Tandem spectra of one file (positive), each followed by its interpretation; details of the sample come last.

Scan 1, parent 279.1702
86.097|100 C5H12N+ (loss of C10H11NO3); 120.081|23 C8H10N+ (loss of C7H13NO3); 122.060|4 C7H8NO+ (loss of C8H15NO2); 124.076|5 C7H10NO+ (loss of C8H13NO2); 145.101|5 C11H13+ (loss of C4H10N2O3); 166.086|15 C9H12NO2+ (loss of C6H11NO); 173.096|4 C12H13O+ (loss of C3H10N2O2); 261.122|9; 261.155|4; 279.170|43 C15H23N2O3+ precursor
Which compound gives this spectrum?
Tentatively H-Leu-Phe-OH, CC(C)CC(N)C(=O)NC(Cc1ccccc1)C(=O)O or a related isomer (C15H22N2O3, [M+H]+). Estimated probability 0.57. Retention 4.3 min.
Structure candidates for C15H22N2O3 [M+H]+, most likely first: H-Leu-Phe-OH, CC(C)CC(N)C(=O)NC(Cc1ccccc1)C(=O)O, p=26%; H-Ile-Phe, CCC(C)C(N)C(=O)NC(Cc1ccccc1)C(=O)O, p=7%; other, p=67%

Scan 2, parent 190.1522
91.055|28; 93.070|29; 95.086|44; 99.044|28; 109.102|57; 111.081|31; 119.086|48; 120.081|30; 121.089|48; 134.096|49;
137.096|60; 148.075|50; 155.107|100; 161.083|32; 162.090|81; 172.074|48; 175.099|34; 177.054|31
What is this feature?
No annotation. Retention 4.0 min.

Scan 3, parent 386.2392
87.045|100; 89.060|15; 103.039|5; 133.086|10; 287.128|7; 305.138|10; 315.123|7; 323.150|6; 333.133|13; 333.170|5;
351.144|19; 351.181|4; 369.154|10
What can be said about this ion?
Fragments with one fitting formula: 89.060 C4H9O2+, 87.045 C4H7O2+. Retention 4.3 min.

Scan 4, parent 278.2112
95.086|2 C7H11+ (loss of C10H17NO2); 97.065|4 C6H9O+ (loss of C11H19NO); 100.076|3 C5H10NO+ (loss of C12H18O); 105.070|1 C8H9+ (loss of C9H19NO2); 109.102|2 C8H13+ (loss of C9H15NO2); 117.055|3; 137.096|2 C9H13O+ (loss of C8H15NO); 147.081|2 C10H11O+ (loss of C7H17NO); 155.107|3 C9H15O2+ (loss of C8H13N); 161.096|2 C11H13O+ (loss of C6H15NO);
165.091|3 C10H13O2+ (loss of C7H15N); 183.102|2; 208.169|1 C13H22NO+ (loss of C4H6O); 218.116|1; 232.134|2; 260.129|6; 260.165|3; 278.212|100 C17H28NO2+ precursor
What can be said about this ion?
Ion formula C17H28NO2+; adduct and structure open. Estimated probability 0.95. Retention 3.6 min.

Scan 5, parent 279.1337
119.086|3 C9H11+ (loss of C5H8N2O4); 124.076|6 C7H10NO+ (loss of C7H9NO3); 137.096|6 C9H13O+ (loss of C5H6N2O3); 140.071|3 C7H10NO2+ (loss of C7H9NO2); 149.024|8 C8H5O3+ (loss of C6H14N2O); 188.107|5 C12H14NO+ (loss of C2H5NO3); 190.122|4 C12H16NO+ (loss of C2H3NO3); 216.102|5 C13H14NO2+ (loss of CH5NO2); 219.114|4; 220.096|3;
233.129|10 C13H17N2O2+ (loss of CH2O2); 234.111|7; 235.144|3 C13H19N2O2+ (loss of CO2); 243.114|9 C14H15N2O2+ (loss of 2 H2O); 261.124|34 C14H17N2O3+ (loss of H2O); 261.161|12; 262.107|11; 279.135|100 C14H19N2O4+ precursor
Which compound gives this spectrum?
Best ion formula, uncertain: C14H19N2O4+. Estimated probability 0.90. Retention 2.9 min.

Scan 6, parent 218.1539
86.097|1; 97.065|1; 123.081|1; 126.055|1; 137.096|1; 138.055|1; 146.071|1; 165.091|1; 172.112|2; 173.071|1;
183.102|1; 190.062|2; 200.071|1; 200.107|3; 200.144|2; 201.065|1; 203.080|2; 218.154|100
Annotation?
Best ion formula, uncertain: C14H20NO+. Retention 2.8 min.

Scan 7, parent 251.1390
84.045|6 C4H6NO+ (loss of C9H13NO2); 105.070|29 C8H9+ (loss of C5H10N2O3); 107.086|5 C8H11+ (loss of C5H8N2O3); 120.081|13 C8H10N+ (loss of C5H9NO3); 122.097|17 C8H12N+ (loss of C5H7NO3); 124.076|7 C7H10NO+ (loss of C6H9NO2); 138.092|5 C8H12NO+ (loss of C5H7NO2); 145.101|6 C11H13+ (loss of C2H6N2O3); 164.107|6 C10H14NO+ (loss of C3H5NO2); 188.107|7 C12H14NO+ (loss of CH5NO2);
192.102|5 C11H14NO2+ (loss of C2H5NO); 205.137|8; 206.117|15 C12H16NO2+ (loss of CH3NO); 233.092|6; 233.129|35 C13H17N2O2+ (loss of H2O); 233.164|6; 234.113|32 C13H16NO3+ (loss of NH3); 251.140|100 C13H19N2O3+ precursor
What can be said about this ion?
Likely formula C13H18N2O3 ([M+H]+, ion C13H19N2O3+). This scan alone may not settle the call. Estimated probability 0.79. Retention 3.4 min.

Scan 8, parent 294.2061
124.076|1 C7H10NO+ (loss of C10H18O2); 132.045|1 C8H6NO+ (loss of C9H22O2); 150.055|1 C8H8NO2+ (loss of C9H20O); 161.096|3 C11H13O+ (loss of C6H15NO2); 165.055|2 C9H9O3+ (loss of C8H19N); 178.159|2 C12H20N+ (loss of C5H8O3); 203.106|3; 221.117|7 C13H17O3+ (loss of C4H11N); 236.165|2 C14H22NO2+ (loss of C3H6O); 248.128|1;
249.124|2; 258.149|1; 276.125|2; 276.162|4; 276.196|3 C17H26NO2+ (loss of H2O); 277.119|5; 277.154|2; 294.207|100 C17H28NO3+ precursor
Identity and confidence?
Likely formula C17H27NO3 ([M+H]+, ion C17H28NO3+). Estimated probability 0.72. Retention 3.1 min.

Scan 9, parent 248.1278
100.040|3 C4H6NO2+ (loss of C10H12O); 147.117|4 C11H15+ (loss of C3H3NO3); 149.071|12; 174.091|2 C11H12NO+ (loss of C3H6O2); 188.108|3 C12H14NO+ (loss of C2H4O2); 192.101|2 C11H14NO2+ (loss of C3H4O); 195.102|2 C11H15O3+ (loss of C3H3N); 198.149|2; 202.123|7 C13H16NO+ (loss of CH2O2); 202.142|2;
202.156|2; 203.082|11; 213.111|2; 220.131|2; 230.118|21 C14H16NO2+ (loss of H2O); 230.137|7; 230.155|3; 248.128|100 C14H18NO3+ precursor
Best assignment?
Best ion formula, uncertain: C14H18NO3+. Estimated probability 0.79. Retention 3.5 min.

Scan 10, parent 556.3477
83.050|5 C5H7O+; 91.055|6 C7H7+; 93.070|5 C7H9+; 95.050|4 C6H7O+; 95.086|5 C7H11+; 98.097|19 C6H12N+; 107.086|8 C8H11+; 113.060|10 C6H9O2+; 116.071|25 C5H10NO2+; 116.107|10 C6H14NO+;
119.086|4 C9H11+; 121.101|10; 133.005|6; 158.118|100 C8H16NO2+; 165.091|4 C10H13O2+; 176.128|8 C8H18NO3+; 230.139|12 C11H20NO4+; 538.341|5
Best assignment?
Tentatively CCC1OOC(=O)C(C)C(O)C(C)C(OC2OC(C)CC(N(C)C)C2O)C2(C)CC(C)C3(OC1(C)C=C3C)O2 or a related isomer (C29H49NO9, [M+H]+). Likely class: Organooxygen compounds. Estimated probability 0.50. Retention 4.7 min.
Structure candidates for C29H49NO9 [M+H]+, most likely first: CCC1OC(=O)C(C)C(O)C(C)C(OC2OC(C)CC(N(C)C)C2O)C2(C)CC(C)C3(OC1(C)C=C3CO)O2, p=20%; CCC1OOC(=O)C(C)C(O)C(C)C(OC2OC(C)CC(N(C)C)C2O)C2(C)CC(C)C3(OC1(C)C=C3C)O2, p=4%; CCC1OC(=O)C(C)C(=O)C(C)C(OC2OC(C)CC(N(C)C)C2O)C2(C)CC(C)C3(O2)OC1(C)C(O)C3C (in silico), p=3%; other, p=73%

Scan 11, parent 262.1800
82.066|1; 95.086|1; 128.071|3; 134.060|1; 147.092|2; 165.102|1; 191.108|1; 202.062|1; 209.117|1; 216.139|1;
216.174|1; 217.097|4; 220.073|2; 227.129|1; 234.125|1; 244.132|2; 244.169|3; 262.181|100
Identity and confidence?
Likely formula C16H23NO2 ([M+H]+, ion C16H24NO2+). Retention 3.6 min.

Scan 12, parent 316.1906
81.071|1 C6H9+; 84.081|1 C5H10N+; 86.097|3 C5H12N+; 91.054|1 C7H7+; 102.092|12 C5H12NO+; 123.080|1 C8H11O+ (loss of C11H15NO2); 123.117|3 C9H15+ (loss of C10H11NO3); 174.128|2 C12H16N+ (loss of C7H10O3); 199.180|2; 217.122|1 C14H17O2+ (loss of C5H9NO);
263.127|2; 272.169|1; 281.100|1; 281.137|1; 298.147|2; 299.109|1; 299.147|1; 316.190|100 C19H26NO3+ precursor
Which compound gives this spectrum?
Likely formula C19H25NO3 ([M+H]+, ion C19H26NO3+). Estimated probability 0.83. Retention 3.2 min.

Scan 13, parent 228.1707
94.066|4 C6H8N+ (loss of C5H14N2O2); 107.086|4 C8H11+ (loss of C3H11N3O2); 124.076|6 C7H10NO+ (loss of C4H12N2O); 142.086|13 C7H12NO2+ (loss of C4H10N2); 150.128|15 C10H16N+ (loss of CH6N2O2); 168.102|4 C9H14NO2+ (loss of C2H8N2); 168.138|41 C10H18NO+ (loss of CH4N2O); 186.149|95 C10H20NO2+ (loss of CH2N2); 210.112|6; 210.161|5 C11H20N3O+ (loss of H2O);
228.170|100 C11H22N3O2+ precursor
Which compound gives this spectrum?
Best ion formula, uncertain: C11H22N3O2+. Estimated probability 0.80. Retention 2.7 min.

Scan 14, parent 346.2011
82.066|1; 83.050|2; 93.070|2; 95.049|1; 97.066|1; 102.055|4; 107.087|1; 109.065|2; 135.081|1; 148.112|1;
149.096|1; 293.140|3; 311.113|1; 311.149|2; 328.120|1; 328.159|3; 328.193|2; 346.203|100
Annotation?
Fragments with one fitting formula: 149.096 C10H13O+, 148.112 C10H14N+, 135.081 C9H11O+, 109.065 C7H9O+, 102.055 C4H8NO2+, 95.049 C6H7O+, 93.070 C7H9+, 83.050 C5H7O+. Retention 4.1 min.

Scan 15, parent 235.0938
98.097|3; 105.070|3 C8H9+ (loss of C3H7NaO4); 107.086|4 C8H11+ (loss of C3H5NaO4); 119.086|6 C9H11+ (loss of C2H5NaO4); 133.102|3; 145.101|3; 147.080|3 C10H11O+ (loss of CH5NaO3); 147.116|3; 161.096|3 C11H13O+ (loss of H3NaO3); 171.117|3;
175.112|6; 179.106|4; 189.127|5; 190.123|14; 217.120|4; 218.081|3; 218.117|3; 235.094|100 C11H16NaO4+ precursor
What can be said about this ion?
Ion formula C11H16NaO4+; adduct and structure open. Another ion of the same compound would help confirm this. Estimated probability 0.98. Retention 4.8 min.

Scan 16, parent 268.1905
84.081|1 C5H10N+ (loss of C10H16O3); 124.076|1 C7H10NO+ (loss of C8H16O2); 136.112|1 C9H14N+ (loss of C6H12O3); 152.081|2; 190.159|1 C13H20N+ (loss of C2H6O3); 204.102|1; 208.132|1; 208.169|2; 209.129|1; 223.109|1;
223.144|1; 224.164|1 C13H22NO2+ (loss of C2H4O); 232.132|1; 250.104|2; 250.142|2; 250.180|6 C15H24NO2+ (loss of H2O); 251.139|2; 268.191|100 C15H26NO3+ precursor
Annotation?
Likely formula C15H25NO3 ([M+H]+, ion C15H26NO3+). Estimated probability 0.82. Retention 2.6 min.
Structure candidates for C15H25NO3 [M+H]+, most likely first: Myxofacycline A, CC(C)CCCCCc1cc(CCCC(=O)O)no1, p=14%; other, p=86%

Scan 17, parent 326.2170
87.045|12 C4H7O2+; 89.060|100 C4H9O2+; 107.086|6 C8H11+; 133.086|75; 158.082|7 C7H12NO3+ (loss of C7H20O4); 161.096|5 C11H13O+ (loss of C3H19NO6); 177.113|10 C8H17O4+ (loss of C6H15NO3); 221.137|6; 245.118|10; 262.143|5;
273.114|7; 290.141|9; 290.176|6; 291.123|18; 308.114|6; 308.149|15; 308.186|9; 309.133|23
Best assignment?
Best ion formula, uncertain: C14H32NO7+. Estimated probability 0.75. Retention 4.0 min.

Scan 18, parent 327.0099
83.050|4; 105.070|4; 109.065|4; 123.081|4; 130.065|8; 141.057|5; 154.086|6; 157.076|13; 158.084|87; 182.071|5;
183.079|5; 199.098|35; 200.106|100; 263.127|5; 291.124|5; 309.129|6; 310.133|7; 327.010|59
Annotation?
No annotation. Retention 4.4 min.

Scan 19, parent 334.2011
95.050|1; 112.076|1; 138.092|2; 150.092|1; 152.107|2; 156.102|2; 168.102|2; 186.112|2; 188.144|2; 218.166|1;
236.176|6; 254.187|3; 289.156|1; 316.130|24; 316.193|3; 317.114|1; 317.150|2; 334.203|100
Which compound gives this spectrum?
Fragments with one fitting formula: 156.102 C8H14NO2+, 152.107 C9H14NO+, 150.092 C9H12NO+, 138.092 C8H12NO+, 95.050 C6H7O+. Retention 3.0 min.

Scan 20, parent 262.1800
99.044|1 C5H7O2+ (loss of C11H17N); 110.097|3 C7H12N+ (loss of C9H12O2); 123.081|2 C8H11O+ (loss of C8H13NO); 127.076|4 C7H11O2+ (loss of C9H13N); 146.096|3 C10H12N+ (loss of C6H12O2); 149.035|2; 202.061|2; 206.118|1 C12H16NO2+ (loss of C4H8); 209.118|2; 209.154|1 C13H21O2+ (loss of C3H3N);
216.174|1 C15H22N+ (loss of CH2O2); 217.097|6; 220.072|4; 227.128|3; 234.126|2; 244.133|2; 244.170|3 C16H22NO+ (loss of H2O); 262.181|100 C16H24NO2+ precursor
Best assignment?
Ion formula C16H24NO2+; adduct and structure open. Estimated probability 0.92. Retention 4.2 min.

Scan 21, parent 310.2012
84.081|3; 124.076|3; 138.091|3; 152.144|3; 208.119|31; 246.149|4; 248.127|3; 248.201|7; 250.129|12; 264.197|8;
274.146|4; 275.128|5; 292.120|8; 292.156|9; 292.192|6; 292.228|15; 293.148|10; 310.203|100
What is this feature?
Best ion formula, uncertain: C17H28NO4+. This scan alone may not settle the call. Retention 4.2 min.

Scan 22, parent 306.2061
95.050|15 C6H7O+; 105.070|17 C8H9+; 119.086|21 C9H11+ (loss of C9H17NO3); 124.076|22 C7H10NO+ (loss of C11H18O2); 147.117|20 C11H15+ (loss of C7H13NO3); 152.070|23 C8H10NO2+ (loss of C10H18O); 175.111|21 C12H15O+ (loss of C6H13NO2); 176.071|19 C10H10NO2+ (loss of C8H18O); 192.138|28 C12H18NO+ (loss of C6H10O2); 240.160|18 C13H22NO3+ (loss of C5H6);
262.181|38 C16H24NO2+ (loss of C2H4O); 263.140|29; 264.196|16 C16H26NO2+ (loss of C2H2O); 272.165|38 C17H22NO2+ (loss of CH6O); 290.142|55; 290.176|100 C17H24NO3+ (loss of CH4); 290.212|26; 291.135|67
Which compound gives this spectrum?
Best ion formula, uncertain: C18H28NO3+. Estimated probability 0.77. Retention 3.4 min.

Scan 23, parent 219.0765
105.070|3 C8H9+ (loss of C3H2N2O3); 110.060|12 C6H8NO+ (loss of C5H3NO2); 119.086|3 C9H11+ (loss of C2N2O3); 123.080|3 C8H11O+ (loss of C3N2O2); 131.086|4 C10H11+ (loss of CN2O3); 145.101|5; 147.055|46 C8H7N2O+ (loss of C3H4O2); 159.081|4; 159.117|3; 160.076|5 C10H10NO+ (loss of CHNO2);
173.096|5; 173.133|3; 174.092|8; 191.120|3; 201.066|6 C11H9N2O2+ (loss of H2O); 201.142|3; 202.086|4; 219.077|100 C11H11N2O3+ precursor
What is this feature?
Likely formula C11H10N2O3 ([M+H]+, ion C11H11N2O3+). Estimated probability 0.78. Retention 4.2 min.

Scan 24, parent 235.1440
98.061|3 C5H8NO+ (loss of C8H11NO); 105.070|3 C8H9+ (loss of C5H10N2O2); 119.086|3 C9H11+ (loss of C4H8N2O2); 124.076|3 C7H10NO+ (loss of C6H9NO); 147.080|3 C10H11O+ (loss of C3H8N2O); 174.091|3 C11H12NO+ (loss of C2H7NO); 175.110|3; 179.106|3; 189.140|4; 190.086|3 C11H12NO2+ (loss of C2H7N);
190.123|5 C12H16NO+ (loss of CH3NO); 193.098|3 C10H13N2O2+ (loss of C3H6); 203.118|35 C12H15N2O+ (loss of CH4O); 217.097|7; 217.134|40 C13H17N2O+ (loss of H2O); 218.082|3; 218.118|5 C13H16NO2+ (loss of NH3); 235.145|100 C13H19N2O2+ precursor
Which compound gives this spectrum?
Ion formula C13H19N2O2+; adduct and structure open. This scan alone may not settle the call. Estimated probability 0.97. Retention 3.6 min.

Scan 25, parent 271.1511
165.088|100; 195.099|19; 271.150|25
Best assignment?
No confident match or formula. Retention 4.4 min.

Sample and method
Source given for the study: environmental samples
Acquired on: Q Exactive
Preparation in this study: Seawater spiked with xenobiotics, stored at pH 2 or pH 7 for 20 h, solid phase extraction on PPL resin, LC-MS on Q Exactive.
Sample: dose: 100 ng; treatment: xenobiotic mix spike; setting: coastal seawater pier; time: 20 h; material: seawater extracted on PPL resin; storage ph: 7
Study: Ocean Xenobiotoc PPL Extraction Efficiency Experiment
